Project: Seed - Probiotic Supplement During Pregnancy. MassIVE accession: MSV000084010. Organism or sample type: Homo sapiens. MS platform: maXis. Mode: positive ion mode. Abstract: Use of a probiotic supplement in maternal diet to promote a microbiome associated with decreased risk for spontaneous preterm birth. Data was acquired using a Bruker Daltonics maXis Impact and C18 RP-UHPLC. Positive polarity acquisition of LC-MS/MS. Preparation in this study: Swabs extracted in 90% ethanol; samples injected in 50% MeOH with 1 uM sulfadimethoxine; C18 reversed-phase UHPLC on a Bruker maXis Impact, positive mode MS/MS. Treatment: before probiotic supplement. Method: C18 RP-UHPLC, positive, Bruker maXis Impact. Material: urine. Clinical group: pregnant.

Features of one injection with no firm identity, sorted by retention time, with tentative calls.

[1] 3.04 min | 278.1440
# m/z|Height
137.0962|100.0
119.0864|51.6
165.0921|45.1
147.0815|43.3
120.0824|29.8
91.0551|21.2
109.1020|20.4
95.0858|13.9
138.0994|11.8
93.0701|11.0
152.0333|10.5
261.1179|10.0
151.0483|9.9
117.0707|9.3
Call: Best ion formula, uncertain: C12H24NO4S+. (p = 0.79).
Peak assignments: m/z 91.0551 C7H7+; m/z 93.0701 C7H9+; m/z 95.0858 C7H11+; m/z 109.1020 C8H13+; m/z 117.0707 C9H9+; m/z 119.0864 C9H11+; m/z 137.0962 C9H13O+; m/z 147.0815 C10H11O+; m/z 165.0921 C10H13O2+; m/z 261.1179 C12H21O4S+

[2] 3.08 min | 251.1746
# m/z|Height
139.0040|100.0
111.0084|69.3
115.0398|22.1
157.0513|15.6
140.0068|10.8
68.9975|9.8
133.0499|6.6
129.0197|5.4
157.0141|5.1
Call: Ion formula C12H24N2NaO2+; adduct and structure open. Another ion of the same compound would help confirm this. Some main peaks are unassigned, so the spectrum may be mixed.

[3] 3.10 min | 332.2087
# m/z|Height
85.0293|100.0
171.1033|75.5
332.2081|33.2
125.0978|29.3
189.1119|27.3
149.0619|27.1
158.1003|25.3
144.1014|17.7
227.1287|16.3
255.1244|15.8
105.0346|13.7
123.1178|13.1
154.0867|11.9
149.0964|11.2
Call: Tentatively the lipid CAR 9:1;O2 (C16H29NO6, [M+H]+). (p = 0.65).
Peak assignments: m/z 85.0293 C4H5O2+; m/z 105.0346 C7H5O+; m/z 123.1178 C9H15+; m/z 125.0978 C8H13O+; m/z 149.0964 C10H13O+; m/z 154.0867 C8H12NO2+; m/z 171.1033 C9H15O3+; m/z 227.1287 C12H19O4+; m/z 255.1244 C13H19O5+; m/z 332.2081 C16H30NO6+ (precursor)
